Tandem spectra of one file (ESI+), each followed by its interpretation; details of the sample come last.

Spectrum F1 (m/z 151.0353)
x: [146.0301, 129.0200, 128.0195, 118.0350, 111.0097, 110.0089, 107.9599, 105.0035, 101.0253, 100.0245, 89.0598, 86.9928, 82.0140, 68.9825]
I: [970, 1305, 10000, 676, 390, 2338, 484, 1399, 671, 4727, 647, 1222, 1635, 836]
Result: Probably not a sample metabolite as such: magnesium adduct ion, MgC5H7N2O2+. Observed at 4 s.

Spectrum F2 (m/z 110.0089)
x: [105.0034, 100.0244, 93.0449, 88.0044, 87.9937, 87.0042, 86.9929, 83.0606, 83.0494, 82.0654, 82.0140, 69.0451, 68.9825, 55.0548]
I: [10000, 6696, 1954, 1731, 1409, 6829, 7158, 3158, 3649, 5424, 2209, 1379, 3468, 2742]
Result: Probably not a sample metabolite as such: magnesium adduct ion, MgC3H4NO2+. Observed at 5 s.

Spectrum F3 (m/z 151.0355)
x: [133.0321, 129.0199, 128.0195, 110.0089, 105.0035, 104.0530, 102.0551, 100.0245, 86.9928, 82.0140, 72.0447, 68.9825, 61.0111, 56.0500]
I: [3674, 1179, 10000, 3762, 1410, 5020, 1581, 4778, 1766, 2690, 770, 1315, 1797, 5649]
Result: Probably not a sample metabolite as such: magnesium adduct ion, MgC5H7N2O2+. This scan alone may not settle the call. Observed at 15 s.

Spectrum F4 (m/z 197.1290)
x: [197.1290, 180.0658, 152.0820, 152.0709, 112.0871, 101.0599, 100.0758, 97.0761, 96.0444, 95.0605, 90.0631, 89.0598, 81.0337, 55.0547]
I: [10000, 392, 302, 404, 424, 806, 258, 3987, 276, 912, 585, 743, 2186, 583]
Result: Mass differences fit C2H7N to 152.0709. Formula candidates: C10H17N2O2+ (score 0.84, explains 76%). Assuming C10H17N2O2+: peaks explained: 152.0709 C8H10NO2+, 101.0599 C5H9O2+, 100.0758 C5H10NO+, 97.0761 C5H9N2+, 96.0444 C5H6NO+, 95.0605 C5H7N2+, 81.0337 C5H5O+, 55.0547 C4H7+. Observed at 33 s.

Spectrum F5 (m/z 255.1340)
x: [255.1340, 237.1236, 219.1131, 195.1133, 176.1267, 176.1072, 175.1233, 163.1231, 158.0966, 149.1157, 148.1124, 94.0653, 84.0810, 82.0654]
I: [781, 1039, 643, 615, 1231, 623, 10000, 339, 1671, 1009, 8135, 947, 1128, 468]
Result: Tentatively pyrraline, NC(CCCCn1c(C=O)ccc1CO)C(=O)O (C12H18N2O4, [M+H]+). Likely class: Carboxylic acids and derivatives. Observed at 50 s.
Candidates for C12H18N2O4 [M+H]+, with the chance of each: pyrraline, NC(CCCCn1c(C=O)ccc1CO)C(=O)O: 69%; NC(CCCCc1cc(CO)[nH]c1C=O)C(=O)O: 4%; something else: 27%
Peak formulas, by exact mass: m/z 82.0654 C5H8N+; m/z 84.0810 C5H10N+; m/z 94.0653 C6H8N+; m/z 148.1124 C10H14N+; m/z 158.0966 C11H12N+; m/z 175.1233 C11H15N2+; m/z 176.1072 C11H14NO+; m/z 195.1133 C10H15N2O2+; m/z 219.1131 C12H15N2O2+; m/z 237.1236 C12H17N2O3+; m/z 255.1340 precursor

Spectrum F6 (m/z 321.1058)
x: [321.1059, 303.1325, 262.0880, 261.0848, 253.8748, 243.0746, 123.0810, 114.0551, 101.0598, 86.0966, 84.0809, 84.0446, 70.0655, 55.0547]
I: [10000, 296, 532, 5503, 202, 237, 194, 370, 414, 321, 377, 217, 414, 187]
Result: Ion formula probably C13H18N2NaO6+. Another ion of the same compound would help confirm this. Observed at 58 s.
Peak formulas, by exact mass: m/z 70.0655 C4H8N+; m/z 84.0809 C5H10N+; m/z 86.0966 C5H12N+; m/z 101.0598 C5H9O2+; m/z 114.0551 C5H8NO2+; m/z 243.0746 C11H12N2NaO3+; m/z 261.0848 C11H14N2NaO4+; m/z 321.1059 precursor

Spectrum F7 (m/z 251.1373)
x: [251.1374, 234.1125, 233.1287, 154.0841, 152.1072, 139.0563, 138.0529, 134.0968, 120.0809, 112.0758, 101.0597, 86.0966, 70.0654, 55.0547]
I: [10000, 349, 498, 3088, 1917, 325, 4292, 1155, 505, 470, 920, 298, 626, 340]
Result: Ion C11H20N2NaO3+, likely [M+Na]+ of C11H20N2O3; structure open. This scan alone may not settle the call. Observed at 61 s.
Candidates for C11H20N2O3 [M+Na]+, with the chance of each: H-Ile-Pro-OH, CCC(C)C(N)C(=O)N1CCCC1C(=O)O: 10%; Leucylproline, CC(C)CC(N)C(=O)N1CCCC1C(=O)O: 9%; something else: 81%
Peak formulas, by exact mass: m/z 55.0547 C4H7+; m/z 70.0654 C4H8N+; m/z 86.0966 C5H12N+; m/z 101.0597 C5H9O2+; m/z 112.0758 C6H10NO+; m/z 120.0809 C8H10N+; m/z 134.0968 C9H12N+; m/z 138.0529 C5H9NNaO2+; m/z 152.1072 C9H14NO+; m/z 154.0841 C6H13NNaO2+; m/z 251.1374 precursor

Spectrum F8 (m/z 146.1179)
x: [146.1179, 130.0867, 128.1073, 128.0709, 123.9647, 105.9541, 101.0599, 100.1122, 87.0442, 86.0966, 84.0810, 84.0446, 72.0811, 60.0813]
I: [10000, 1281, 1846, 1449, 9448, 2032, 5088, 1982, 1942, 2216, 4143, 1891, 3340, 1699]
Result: Ion formula C7H16NO2+; adduct and structure open. Observed at 64 s.
Peak formulas, by exact mass: m/z 60.0813 C3H10N+; m/z 72.0811 C4H10N+; m/z 84.0446 C4H6NO+; m/z 84.0810 C5H10N+; m/z 86.0966 C5H12N+; m/z 87.0442 C4H7O2+; m/z 100.1122 C6H14N+; m/z 101.0599 C5H9O2+; m/z 128.1073 C7H14NO+; m/z 130.0867 C6H12NO2+; m/z 146.1179 precursor

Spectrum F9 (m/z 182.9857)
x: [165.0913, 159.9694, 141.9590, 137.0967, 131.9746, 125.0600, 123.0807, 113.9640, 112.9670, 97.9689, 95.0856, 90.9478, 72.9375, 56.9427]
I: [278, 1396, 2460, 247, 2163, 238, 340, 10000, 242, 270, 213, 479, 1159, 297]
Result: Reads as inorganic or metal-containing ion. Observed at 66 s.

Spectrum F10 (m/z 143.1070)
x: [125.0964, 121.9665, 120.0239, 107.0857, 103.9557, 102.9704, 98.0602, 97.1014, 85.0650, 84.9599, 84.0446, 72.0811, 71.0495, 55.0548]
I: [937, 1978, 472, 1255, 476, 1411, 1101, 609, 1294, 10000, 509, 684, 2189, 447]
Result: Ion formula probably C8H15O2+. Some main peaks are unassigned, so the spectrum may be mixed. Observed at 66 s.

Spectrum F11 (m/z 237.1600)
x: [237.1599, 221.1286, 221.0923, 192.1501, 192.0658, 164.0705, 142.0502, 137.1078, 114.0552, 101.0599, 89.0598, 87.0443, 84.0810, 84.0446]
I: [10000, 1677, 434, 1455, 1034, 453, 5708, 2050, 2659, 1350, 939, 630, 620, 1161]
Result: Ion formula probably C13H21N2O2+. This scan alone may not settle the call. Observed at 71 s.
Peak formulas, by exact mass: m/z 84.0446 C4H6NO+; m/z 84.0810 C5H10N+; m/z 87.0443 C4H7O2+; m/z 101.0599 C5H9O2+; m/z 114.0552 C5H8NO2+; m/z 137.1078 C8H13N2+; m/z 164.0705 C9H10NO2+; m/z 221.1286 C12H17N2O2+; m/z 237.1599 precursor

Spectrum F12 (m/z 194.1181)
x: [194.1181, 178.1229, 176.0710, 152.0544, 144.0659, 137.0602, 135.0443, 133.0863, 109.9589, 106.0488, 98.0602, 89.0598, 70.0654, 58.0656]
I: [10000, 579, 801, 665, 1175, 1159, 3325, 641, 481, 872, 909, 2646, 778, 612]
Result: Ion C11H16NO2+, likely [M+H]+ of C11H15NO2; structure open. Observed at 72 s.
Peak formulas, by exact mass: m/z 58.0656 C3H8N+; m/z 70.0654 C4H8N+; m/z 98.0602 C5H8NO+; m/z 135.0443 C8H7O2+; m/z 137.0602 C8H9O2+; m/z 194.1181 precursor

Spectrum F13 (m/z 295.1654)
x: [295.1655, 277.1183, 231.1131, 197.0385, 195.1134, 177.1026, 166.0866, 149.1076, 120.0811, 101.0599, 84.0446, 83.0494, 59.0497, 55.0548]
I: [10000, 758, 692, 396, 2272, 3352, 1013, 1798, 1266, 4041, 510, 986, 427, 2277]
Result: [M+H]+ of C15H22N2O4; a weak lead is H-Leu-Tyr-OH, CC(C)CC(N)C(=O)NC(Cc1ccc(O)cc1)C(=O)O or something close to it. This scan alone may not settle the call. Observed at 74 s.
Candidates for C15H22N2O4 [M+H]+, with the chance of each: Ile-Tyr, CCC(C)C(N)C(=O)NC(Cc1ccc(O)cc1)C(=O)O: 6%; H-Leu-Tyr-OH, CC(C)CC(N)C(=O)NC(Cc1ccc(O)cc1)C(=O)O: 4%; something else: 90%
Peak formulas, by exact mass: m/z 55.0548 C4H7+; m/z 59.0497 C3H7O+; m/z 83.0494 C5H7O+; m/z 84.0446 C4H6NO+; m/z 101.0599 C5H9O2+; m/z 120.0811 C8H10N+; m/z 149.1076 C9H13N2+; m/z 166.0866 C9H12NO2+; m/z 177.1026 C10H13N2O+; m/z 195.1134 C10H15N2O2+; m/z 231.1131 C13H15N2O2+; m/z 295.1655 precursor

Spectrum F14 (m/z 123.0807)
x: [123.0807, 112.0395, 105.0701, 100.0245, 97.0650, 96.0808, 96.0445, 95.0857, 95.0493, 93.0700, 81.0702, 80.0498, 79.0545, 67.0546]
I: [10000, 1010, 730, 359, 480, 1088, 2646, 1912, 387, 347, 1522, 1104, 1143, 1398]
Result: Ion formula C8H11O+; adduct and structure open. Observed at 74 s.
Peak formulas, by exact mass: m/z 67.0546 C5H7+; m/z 79.0545 C6H7+; m/z 81.0702 C6H9+; m/z 93.0700 C7H9+; m/z 95.0493 C6H7O+; m/z 95.0857 C7H11+; m/z 97.0650 C6H9O+; m/z 105.0701 C8H9+; m/z 123.0807 precursor

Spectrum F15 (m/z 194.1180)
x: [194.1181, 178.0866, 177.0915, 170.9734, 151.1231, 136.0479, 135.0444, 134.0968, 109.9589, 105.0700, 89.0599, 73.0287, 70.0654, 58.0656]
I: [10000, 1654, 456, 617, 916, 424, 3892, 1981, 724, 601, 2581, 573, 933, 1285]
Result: Ion C11H16NO2+, likely [M+H]+ of C11H15NO2; structure open. Observed at 83 s.
Peak formulas, by exact mass: m/z 58.0656 C3H8N+; m/z 70.0654 C4H8N+; m/z 73.0287 C3H5O2+; m/z 105.0700 C8H9+; m/z 134.0968 C9H12N+; m/z 135.0444 C8H7O2+; m/z 177.0915 C11H13O2+; m/z 178.0866 C10H12NO2+; m/z 194.1181 precursor

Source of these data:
Sample origin: Homo sapiens
Acquired on: Q Exactive
Study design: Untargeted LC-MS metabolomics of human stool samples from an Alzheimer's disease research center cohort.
Material: stool
Study: U19 Stanford ADRC Samples
